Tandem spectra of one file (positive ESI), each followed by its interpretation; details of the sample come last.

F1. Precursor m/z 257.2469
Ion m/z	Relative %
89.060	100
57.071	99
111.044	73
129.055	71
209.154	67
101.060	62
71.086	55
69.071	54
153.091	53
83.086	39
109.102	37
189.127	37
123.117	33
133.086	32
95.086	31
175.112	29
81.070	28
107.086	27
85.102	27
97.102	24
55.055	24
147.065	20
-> By mass alone: 101.060 C5H9O2+, 97.102 C7H13+, 89.060 C4H9O2+, 85.102 C6H13+, 83.086 C6H11+, 71.086 C5H11+, 69.071 C5H9+, 57.071 C4H9+. Commonly read as 89.060 (polyethylene glycol unit), though other structures fit. Observed at 3.5 min.

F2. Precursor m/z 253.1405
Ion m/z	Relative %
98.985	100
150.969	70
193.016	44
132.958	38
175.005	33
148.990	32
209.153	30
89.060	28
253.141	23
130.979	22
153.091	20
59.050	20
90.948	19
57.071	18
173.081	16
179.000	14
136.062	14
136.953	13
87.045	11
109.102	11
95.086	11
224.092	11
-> By mass alone: 109.102 C8H13+, 95.086 C7H11+, 89.060 C4H9O2+, 87.045 C4H7O2+, 59.050 C3H7O+, 57.071 C4H9+. Commonly read as 89.060 (polyethylene glycol unit), though other structures fit. Observed at 3.5 min.

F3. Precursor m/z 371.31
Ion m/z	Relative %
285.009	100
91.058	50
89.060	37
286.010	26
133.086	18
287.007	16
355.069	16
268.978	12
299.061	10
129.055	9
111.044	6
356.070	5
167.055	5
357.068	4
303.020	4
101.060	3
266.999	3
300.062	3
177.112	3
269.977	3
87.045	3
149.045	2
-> Reads as siloxane background ion. Observed at 3.5 min.

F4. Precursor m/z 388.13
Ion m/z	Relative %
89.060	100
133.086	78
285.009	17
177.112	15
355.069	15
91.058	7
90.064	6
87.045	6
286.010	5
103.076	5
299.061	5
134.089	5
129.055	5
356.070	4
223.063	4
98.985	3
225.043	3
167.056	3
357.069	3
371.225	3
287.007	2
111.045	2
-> By mass alone: 103.076 C5H11O2+, 89.060 C4H9O2+, 87.045 C4H7O2+. Commonly read as 89.060 (polyethylene glycol unit), though other structures fit. Observed at 3.5 min.

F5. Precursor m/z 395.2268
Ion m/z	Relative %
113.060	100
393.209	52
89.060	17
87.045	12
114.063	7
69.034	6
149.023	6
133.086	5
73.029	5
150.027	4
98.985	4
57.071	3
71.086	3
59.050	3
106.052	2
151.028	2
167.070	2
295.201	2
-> By mass alone: 113.060 C6H9O2+, 89.060 C4H9O2+, 87.045 C4H7O2+, 73.029 C3H5O2+, 69.034 C4H5O+. Commonly read as 89.060 (polyethylene glycol unit), though other structures fit. Observed at 3.6 min.

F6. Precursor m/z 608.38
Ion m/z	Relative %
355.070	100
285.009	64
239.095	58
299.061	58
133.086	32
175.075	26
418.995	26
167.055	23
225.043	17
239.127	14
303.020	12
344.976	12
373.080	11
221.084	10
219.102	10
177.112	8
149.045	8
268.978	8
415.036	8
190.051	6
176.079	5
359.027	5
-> Reads as siloxane background ion. Observed at 3.6 min.

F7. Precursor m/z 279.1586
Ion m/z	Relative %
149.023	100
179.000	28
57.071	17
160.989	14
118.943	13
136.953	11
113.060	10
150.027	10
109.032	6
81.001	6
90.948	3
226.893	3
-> By mass alone: 113.060 C6H9O2+, 57.071 C4H9+. Observed at 3.6 min.

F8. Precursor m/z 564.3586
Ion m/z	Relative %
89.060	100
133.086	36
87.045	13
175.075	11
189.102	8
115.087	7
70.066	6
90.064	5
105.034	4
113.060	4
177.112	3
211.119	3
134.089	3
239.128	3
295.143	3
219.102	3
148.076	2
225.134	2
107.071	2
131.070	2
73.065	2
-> By mass alone: 115.087 C5H11N2O+, 89.060 C4H9O2+, 87.045 C4H7O2+, 70.066 C4H8N+. Commonly read as 89.060 (polyethylene glycol unit), though other structures fit. Observed at 3.6 min.

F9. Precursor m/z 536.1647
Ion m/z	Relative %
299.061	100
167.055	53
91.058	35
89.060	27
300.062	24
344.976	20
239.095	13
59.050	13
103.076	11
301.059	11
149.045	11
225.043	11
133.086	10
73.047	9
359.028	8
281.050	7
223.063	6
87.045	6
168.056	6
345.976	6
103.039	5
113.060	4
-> By mass alone: 103.076 C5H11O2+, 89.060 C4H9O2+, 87.045 C4H7O2+, 59.050 C3H7O+. Commonly read as 89.060 (polyethylene glycol unit), though other structures fit. Observed at 3.6 min.

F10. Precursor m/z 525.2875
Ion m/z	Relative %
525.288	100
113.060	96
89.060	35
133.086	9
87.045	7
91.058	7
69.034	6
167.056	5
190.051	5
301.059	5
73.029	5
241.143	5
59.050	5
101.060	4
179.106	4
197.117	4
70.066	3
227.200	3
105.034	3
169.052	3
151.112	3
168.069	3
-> By mass alone: 113.060 C6H9O2+, 89.060 C4H9O2+, 87.045 C4H7O2+, 69.034 C4H5O+. Commonly read as 89.060 (polyethylene glycol unit), though other structures fit. Observed at 3.6 min.

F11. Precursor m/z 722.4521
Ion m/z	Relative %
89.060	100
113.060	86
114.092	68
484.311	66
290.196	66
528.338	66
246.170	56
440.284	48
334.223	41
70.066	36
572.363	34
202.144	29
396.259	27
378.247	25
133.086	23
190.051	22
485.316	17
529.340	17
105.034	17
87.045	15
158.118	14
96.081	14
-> By mass alone: 114.092 C6H12NO+, 113.060 C6H9O2+, 96.081 C6H10N+, 89.060 C4H9O2+, 87.045 C4H7O2+, 70.066 C4H8N+. Commonly read as 89.060 (polyethylene glycol unit), 70.066 (proline immonium), though other structures fit. Observed at 3.6 min.

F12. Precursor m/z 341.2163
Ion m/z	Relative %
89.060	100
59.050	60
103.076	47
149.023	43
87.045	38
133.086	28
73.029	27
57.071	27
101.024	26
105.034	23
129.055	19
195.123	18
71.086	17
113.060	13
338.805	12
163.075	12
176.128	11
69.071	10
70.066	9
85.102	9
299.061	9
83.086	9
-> By mass alone: 113.060 C6H9O2+, 103.076 C5H11O2+, 101.024 C4H5O3+, 89.060 C4H9O2+, 87.045 C4H7O2+, 85.102 C6H13+, 83.086 C6H11+, 73.029 C3H5O2+, 71.086 C5H11+, 70.066 C4H8N+, 69.071 C5H9+, 59.050 C3H7O+, 57.071 C4H9+. Commonly read as 89.060 (polyethylene glycol unit), though other structures fit. Observed at 3.6 min.

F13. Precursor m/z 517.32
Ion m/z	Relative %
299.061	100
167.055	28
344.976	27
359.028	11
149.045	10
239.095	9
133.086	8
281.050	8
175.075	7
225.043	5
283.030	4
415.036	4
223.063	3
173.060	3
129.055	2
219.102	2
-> Reads as siloxane background ion. Observed at 3.6 min.

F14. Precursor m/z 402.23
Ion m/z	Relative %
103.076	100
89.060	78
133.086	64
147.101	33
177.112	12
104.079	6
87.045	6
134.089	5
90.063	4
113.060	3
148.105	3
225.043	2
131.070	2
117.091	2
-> By mass alone: 103.076 C5H11O2+, 89.060 C4H9O2+, 87.045 C4H7O2+. Commonly read as 89.060 (polyethylene glycol unit), though other structures fit. Observed at 3.6 min.

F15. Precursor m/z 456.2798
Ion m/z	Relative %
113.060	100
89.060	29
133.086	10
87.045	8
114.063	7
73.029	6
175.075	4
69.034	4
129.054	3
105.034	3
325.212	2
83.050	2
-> By mass alone: 113.060 C6H9O2+, 89.060 C4H9O2+, 87.045 C4H7O2+, 73.029 C3H5O2+. Commonly read as 89.060 (polyethylene glycol unit), though other structures fit. Observed at 3.6 min.

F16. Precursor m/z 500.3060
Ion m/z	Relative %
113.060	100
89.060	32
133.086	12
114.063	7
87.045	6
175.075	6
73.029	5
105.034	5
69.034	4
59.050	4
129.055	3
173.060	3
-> By mass alone: 113.060 C6H9O2+, 89.060 C4H9O2+, 87.045 C4H7O2+, 73.029 C3H5O2+. Commonly read as 89.060 (polyethylene glycol unit), though other structures fit. Observed at 3.6 min.

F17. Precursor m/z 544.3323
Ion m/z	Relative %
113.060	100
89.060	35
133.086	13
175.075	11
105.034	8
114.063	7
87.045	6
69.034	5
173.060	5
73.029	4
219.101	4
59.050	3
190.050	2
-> By mass alone: 113.060 C6H9O2+, 89.060 C4H9O2+, 87.045 C4H7O2+, 69.034 C4H5O+. Commonly read as 89.060 (polyethylene glycol unit), though other structures fit. Observed at 3.6 min.

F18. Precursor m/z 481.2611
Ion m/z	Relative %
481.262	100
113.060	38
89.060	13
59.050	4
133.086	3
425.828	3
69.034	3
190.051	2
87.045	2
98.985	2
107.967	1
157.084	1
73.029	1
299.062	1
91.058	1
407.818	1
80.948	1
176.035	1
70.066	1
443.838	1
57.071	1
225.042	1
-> By mass alone: 113.060 C6H9O2+, 89.060 C4H9O2+, 87.045 C4H7O2+, 69.034 C4H5O+, 59.050 C3H7O+. Commonly read as 89.060 (polyethylene glycol unit), though other structures fit. Observed at 3.6 min.

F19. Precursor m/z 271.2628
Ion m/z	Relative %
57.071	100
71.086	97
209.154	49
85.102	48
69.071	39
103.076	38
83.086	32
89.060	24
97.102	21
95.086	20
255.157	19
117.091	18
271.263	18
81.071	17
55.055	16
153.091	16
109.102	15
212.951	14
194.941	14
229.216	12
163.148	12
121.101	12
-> By mass alone: 117.091 C6H13O2+, 103.076 C5H11O2+, 97.102 C7H13+, 89.060 C4H9O2+, 85.102 C6H13+, 83.086 C6H11+, 71.086 C5H11+, 69.071 C5H9+. Commonly read as 89.060 (polyethylene glycol unit), though other structures fit. Observed at 3.6 min.

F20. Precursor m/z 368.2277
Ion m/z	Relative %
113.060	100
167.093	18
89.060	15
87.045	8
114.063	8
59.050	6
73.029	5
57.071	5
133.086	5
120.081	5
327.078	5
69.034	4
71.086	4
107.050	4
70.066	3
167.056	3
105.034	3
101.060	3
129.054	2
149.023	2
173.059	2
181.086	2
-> By mass alone: 113.060 C6H9O2+, 89.060 C4H9O2+, 87.045 C4H7O2+, 73.029 C3H5O2+, 59.050 C3H7O+. Commonly read as 89.060 (polyethylene glycol unit), though other structures fit. Observed at 3.6 min.

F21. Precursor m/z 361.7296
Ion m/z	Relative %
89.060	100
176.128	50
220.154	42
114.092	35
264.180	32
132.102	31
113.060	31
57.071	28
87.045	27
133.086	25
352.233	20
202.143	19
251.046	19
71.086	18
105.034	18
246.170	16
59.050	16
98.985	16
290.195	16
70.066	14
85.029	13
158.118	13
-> By mass alone: 114.092 C6H12NO+, 113.060 C6H9O2+, 89.060 C4H9O2+, 87.045 C4H7O2+, 85.029 C4H5O2+, 71.086 C5H11+, 70.066 C4H8N+. Commonly read as 89.060 (polyethylene glycol unit), though other structures fit. Observed at 3.6 min.

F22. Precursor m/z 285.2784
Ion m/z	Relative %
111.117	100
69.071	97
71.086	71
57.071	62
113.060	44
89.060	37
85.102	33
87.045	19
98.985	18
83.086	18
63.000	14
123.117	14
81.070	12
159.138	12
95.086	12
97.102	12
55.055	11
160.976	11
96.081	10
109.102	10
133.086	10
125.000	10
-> By mass alone: 111.117 C8H15+, 97.102 C7H13+, 89.060 C4H9O2+, 87.045 C4H7O2+, 85.102 C6H13+, 83.086 C6H11+, 81.070 C6H9+, 71.086 C5H11+, 69.071 C5H9+. Commonly read as 89.060 (polyethylene glycol unit), though other structures fit. Observed at 3.6 min.

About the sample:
Source: Theonella swinhoei
MS platform: Q Exactive
Study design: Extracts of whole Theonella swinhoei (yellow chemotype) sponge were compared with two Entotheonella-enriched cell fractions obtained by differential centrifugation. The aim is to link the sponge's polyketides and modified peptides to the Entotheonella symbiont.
Material: whole sponge
Strain: yellow chemotype
Title: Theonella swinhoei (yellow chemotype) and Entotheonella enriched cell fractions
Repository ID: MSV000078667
